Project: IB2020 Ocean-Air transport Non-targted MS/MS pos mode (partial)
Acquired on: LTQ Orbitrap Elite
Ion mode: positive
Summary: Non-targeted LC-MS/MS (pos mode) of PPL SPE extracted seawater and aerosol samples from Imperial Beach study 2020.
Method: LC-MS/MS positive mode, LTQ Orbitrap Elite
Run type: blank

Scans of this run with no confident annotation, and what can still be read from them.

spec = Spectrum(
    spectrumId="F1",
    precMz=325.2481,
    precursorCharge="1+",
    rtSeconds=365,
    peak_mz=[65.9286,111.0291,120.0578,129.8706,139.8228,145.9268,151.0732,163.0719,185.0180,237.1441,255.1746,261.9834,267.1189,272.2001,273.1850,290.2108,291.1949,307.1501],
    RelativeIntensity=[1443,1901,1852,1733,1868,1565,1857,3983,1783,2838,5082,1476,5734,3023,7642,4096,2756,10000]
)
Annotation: Best ion formula, uncertain: C18H33N2O3+. This scan alone may not settle the call.

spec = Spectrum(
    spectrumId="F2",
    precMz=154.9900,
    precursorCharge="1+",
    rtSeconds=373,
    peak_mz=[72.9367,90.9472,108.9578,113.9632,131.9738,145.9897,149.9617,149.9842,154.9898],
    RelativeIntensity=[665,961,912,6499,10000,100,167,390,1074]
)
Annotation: Reads as inorganic or metal-containing ion. Confidence 0.80.

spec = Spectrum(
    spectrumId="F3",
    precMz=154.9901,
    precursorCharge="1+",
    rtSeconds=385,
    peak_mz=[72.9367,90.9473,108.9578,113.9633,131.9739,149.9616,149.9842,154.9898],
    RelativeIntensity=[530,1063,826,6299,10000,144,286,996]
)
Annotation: Reads as inorganic or metal-containing ion. Confidence 0.80.

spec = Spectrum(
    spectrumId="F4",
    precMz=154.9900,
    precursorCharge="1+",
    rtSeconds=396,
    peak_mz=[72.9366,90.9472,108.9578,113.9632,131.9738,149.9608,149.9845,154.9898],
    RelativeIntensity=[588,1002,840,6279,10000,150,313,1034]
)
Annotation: Reads as inorganic or metal-containing ion. Confidence 0.80.

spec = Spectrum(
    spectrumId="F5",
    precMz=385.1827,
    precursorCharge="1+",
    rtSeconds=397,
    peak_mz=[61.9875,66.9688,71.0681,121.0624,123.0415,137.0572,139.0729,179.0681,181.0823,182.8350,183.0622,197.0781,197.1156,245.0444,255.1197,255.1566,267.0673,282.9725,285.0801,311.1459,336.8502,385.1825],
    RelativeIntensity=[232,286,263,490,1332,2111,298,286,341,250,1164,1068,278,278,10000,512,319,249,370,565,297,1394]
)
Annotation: Ion C17H30NaO8+, likely [M+Na]+ of C17H30O8; structure open. Confidence 0.81.
Annotated peaks: 385.1825: C17H30NaO8+ (precursor); 311.1459: C14H24NaO6+ (loss of C3H6O2); 255.1566: C12H24NaO4+ (loss of C5H6O4); 255.1197: C11H20NaO5+ (loss of C6H10O3); 197.0781: C8H14NaO4+ (loss of C9H16O4); 183.0622: C7H12NaO4+; 137.0572: C6H10NaO2+; 123.0415: C5H8NaO2+; 121.0624: C6H10NaO+

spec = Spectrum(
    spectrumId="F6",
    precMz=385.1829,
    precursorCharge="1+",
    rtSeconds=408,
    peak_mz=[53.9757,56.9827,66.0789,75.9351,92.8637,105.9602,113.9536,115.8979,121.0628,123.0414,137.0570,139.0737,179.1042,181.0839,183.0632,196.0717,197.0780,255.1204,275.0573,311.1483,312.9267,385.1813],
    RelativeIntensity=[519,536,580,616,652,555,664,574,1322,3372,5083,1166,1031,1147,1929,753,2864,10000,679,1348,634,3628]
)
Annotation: Ion C17H30NaO8+, likely [M+Na]+ of C17H30O8; structure open. Confidence 0.81.
Annotated peaks: 385.1813: C17H30NaO8+ (precursor); 311.1483: C16H23O6+ (loss of CH7NaO2); 255.1204: C11H20NaO5+ (loss of C6H10O3); 197.0780: C8H14NaO4+ (loss of C9H16O4); 183.0632: C7H12NaO4+; 181.0839: C8H14NaO3+; 179.1042: C9H16NaO2+; 137.0570: C6H10NaO2+; 123.0414: C5H8NaO2+; 121.0628: C6H10NaO+

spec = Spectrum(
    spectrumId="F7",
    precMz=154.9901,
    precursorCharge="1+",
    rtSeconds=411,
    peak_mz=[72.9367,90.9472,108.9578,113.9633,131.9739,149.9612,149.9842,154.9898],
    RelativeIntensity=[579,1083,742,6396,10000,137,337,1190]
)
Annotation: Reads as inorganic or metal-containing ion. Confidence 0.80.

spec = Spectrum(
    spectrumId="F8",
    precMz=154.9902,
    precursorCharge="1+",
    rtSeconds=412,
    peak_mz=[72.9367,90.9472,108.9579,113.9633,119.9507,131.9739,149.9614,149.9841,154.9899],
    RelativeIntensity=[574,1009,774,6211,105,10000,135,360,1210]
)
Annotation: Reads as inorganic or metal-containing ion. Confidence 0.80.

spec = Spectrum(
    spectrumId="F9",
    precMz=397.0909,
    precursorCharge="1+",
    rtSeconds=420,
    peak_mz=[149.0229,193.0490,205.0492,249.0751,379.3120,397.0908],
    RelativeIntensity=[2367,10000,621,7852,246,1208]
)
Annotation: Best ion formula, uncertain: C21H17O8+. Another ion of the same compound would help confirm this. Confidence 0.66.
Annotated peaks: 397.0908: C21H17O8+ (precursor); 249.0751: C13H13O5+ (loss of C8H4O3); 205.0492: C11H9O4+ (loss of C10H8O4); 193.0490: C10H9O4+; 149.0229: C8H5O3+

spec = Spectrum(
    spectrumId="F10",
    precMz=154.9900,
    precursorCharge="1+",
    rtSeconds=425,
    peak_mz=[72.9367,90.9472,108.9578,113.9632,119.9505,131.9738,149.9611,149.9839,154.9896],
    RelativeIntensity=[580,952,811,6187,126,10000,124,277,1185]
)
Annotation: Reads as inorganic or metal-containing ion. Confidence 0.80.

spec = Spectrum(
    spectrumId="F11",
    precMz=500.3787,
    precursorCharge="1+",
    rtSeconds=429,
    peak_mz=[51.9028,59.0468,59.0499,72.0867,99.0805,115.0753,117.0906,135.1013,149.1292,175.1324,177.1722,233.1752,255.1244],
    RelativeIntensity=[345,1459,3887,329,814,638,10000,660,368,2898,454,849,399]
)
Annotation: [M+NH4]+ of C24H50O9, probably PPG (8), CC(O)COC(C)COC(C)COC(C)COC(C)COC(C)COC(C)COC(C)CO. Confidence 0.85.
Annotated peaks: 175.1324: C9H19O3+; 135.1013: C6H15O3+; 117.0906: C6H13O2+; 115.0753: C6H11O2+; 99.0805: C6H11O+; 59.0499: C3H7O+
Ranked candidates for C24H50O9 [M+NH4]+: PPG (8), CC(O)COC(C)COC(C)COC(C)COC(C)COC(C)COC(C)COC(C)CO: 85%; something else: 15%

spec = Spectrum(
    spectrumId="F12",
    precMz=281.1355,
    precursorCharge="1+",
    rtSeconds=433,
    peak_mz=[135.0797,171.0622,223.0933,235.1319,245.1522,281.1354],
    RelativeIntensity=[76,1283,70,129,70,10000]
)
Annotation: Best ion formula, uncertain: C13H22NaO5+. Confidence 0.81.
Annotated peaks: 281.1354: C13H22NaO5+ (precursor); 223.0933: C10H16NaO4+ (loss of C3H6O); 171.0622: C6H12NaO4+ (loss of C7H10O); 135.0797: C9H11O+ (loss of C4H11NaO4)

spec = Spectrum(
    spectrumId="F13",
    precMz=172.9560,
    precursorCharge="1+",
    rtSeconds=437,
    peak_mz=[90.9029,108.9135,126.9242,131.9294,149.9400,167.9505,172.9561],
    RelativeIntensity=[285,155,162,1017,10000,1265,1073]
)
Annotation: Reads as inorganic or metal-containing ion. Confidence 0.80.

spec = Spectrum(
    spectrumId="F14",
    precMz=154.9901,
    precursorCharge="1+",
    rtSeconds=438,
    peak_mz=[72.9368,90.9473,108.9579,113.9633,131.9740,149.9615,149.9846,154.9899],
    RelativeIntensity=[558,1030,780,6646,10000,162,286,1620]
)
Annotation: Reads as inorganic or metal-containing ion. Confidence 0.80.

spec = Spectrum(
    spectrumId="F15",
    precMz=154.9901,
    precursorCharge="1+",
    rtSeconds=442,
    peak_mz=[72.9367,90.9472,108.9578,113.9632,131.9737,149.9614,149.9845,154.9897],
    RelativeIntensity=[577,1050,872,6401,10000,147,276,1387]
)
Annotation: Reads as inorganic or metal-containing ion. Confidence 0.80.

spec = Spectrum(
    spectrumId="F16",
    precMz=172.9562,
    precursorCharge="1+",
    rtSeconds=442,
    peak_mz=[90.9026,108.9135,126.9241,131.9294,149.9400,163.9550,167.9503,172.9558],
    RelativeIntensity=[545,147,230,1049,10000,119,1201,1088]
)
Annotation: Reads as inorganic or metal-containing ion. Confidence 0.80.

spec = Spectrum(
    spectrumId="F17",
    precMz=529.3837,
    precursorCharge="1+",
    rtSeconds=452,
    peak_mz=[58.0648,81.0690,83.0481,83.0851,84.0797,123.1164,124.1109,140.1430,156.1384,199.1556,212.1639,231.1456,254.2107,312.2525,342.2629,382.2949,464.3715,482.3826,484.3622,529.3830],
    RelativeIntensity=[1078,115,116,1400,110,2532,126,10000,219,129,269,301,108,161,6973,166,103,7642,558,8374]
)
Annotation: Best ion formula, uncertain: C28H53N2O7+. Confidence 0.58.
Annotated peaks: 529.3830: C28H53N2O7+ (precursor); 484.3622: C27H50NO6+ (loss of CH3NO); 342.2629: C19H36NO4+ (loss of C9H17NO3); 140.1430: C9H18N+; 123.1164: C9H15+; 83.0851: C6H11+; 58.0648: C3H8N+

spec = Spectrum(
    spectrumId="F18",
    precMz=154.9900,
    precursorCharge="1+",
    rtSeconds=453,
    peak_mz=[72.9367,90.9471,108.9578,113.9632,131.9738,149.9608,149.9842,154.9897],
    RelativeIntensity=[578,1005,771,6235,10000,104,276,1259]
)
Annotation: Reads as inorganic or metal-containing ion. Confidence 0.80.

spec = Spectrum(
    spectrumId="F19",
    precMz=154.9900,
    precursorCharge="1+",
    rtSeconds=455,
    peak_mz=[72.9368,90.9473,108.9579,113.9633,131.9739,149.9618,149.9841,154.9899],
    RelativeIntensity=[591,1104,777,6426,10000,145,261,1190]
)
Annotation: Reads as inorganic or metal-containing ion. Confidence 0.80.

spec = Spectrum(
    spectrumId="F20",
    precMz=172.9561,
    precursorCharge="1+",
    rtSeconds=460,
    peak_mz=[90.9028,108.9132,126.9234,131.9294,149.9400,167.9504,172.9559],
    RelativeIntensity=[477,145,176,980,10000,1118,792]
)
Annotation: Reads as inorganic or metal-containing ion. Confidence 0.80.

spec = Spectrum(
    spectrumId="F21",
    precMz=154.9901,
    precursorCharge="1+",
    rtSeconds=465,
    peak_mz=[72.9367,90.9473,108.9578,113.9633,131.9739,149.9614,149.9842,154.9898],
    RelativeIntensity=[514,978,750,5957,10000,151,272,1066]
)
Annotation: Reads as inorganic or metal-containing ion. Confidence 0.80.

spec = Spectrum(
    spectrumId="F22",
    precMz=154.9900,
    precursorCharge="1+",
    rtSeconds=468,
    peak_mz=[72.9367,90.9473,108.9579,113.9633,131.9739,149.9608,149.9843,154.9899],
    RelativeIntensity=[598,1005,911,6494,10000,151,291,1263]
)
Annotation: Reads as inorganic or metal-containing ion. Confidence 0.80.
